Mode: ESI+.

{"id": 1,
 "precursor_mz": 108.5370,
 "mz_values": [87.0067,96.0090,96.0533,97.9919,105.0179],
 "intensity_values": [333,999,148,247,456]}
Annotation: Unknown. Observed at 190 s.

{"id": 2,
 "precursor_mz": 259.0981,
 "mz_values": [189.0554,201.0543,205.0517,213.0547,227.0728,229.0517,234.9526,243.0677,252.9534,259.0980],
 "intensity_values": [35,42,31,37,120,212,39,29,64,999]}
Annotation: Tentative composition C15H15O4+. Observed at 190 s.

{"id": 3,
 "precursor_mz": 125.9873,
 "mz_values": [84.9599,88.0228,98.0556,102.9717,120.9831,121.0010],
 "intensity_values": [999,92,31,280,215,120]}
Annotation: Probably not a sample metabolite as such: calcium adduct ion, CaC3H4NO2+. Observed at 192 s.

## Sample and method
Sample origin: Citrus sinensis
Acquired on: maXis 4G
Study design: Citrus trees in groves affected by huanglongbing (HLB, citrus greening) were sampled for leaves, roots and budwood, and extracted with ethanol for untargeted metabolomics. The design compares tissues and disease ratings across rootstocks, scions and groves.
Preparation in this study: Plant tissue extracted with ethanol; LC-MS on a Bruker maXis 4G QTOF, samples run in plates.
Sample: genotype: rootstock: Swingle; hlb disease rating: 1; health: Survivor; material: Budwood; strain: Hamlin
Dataset: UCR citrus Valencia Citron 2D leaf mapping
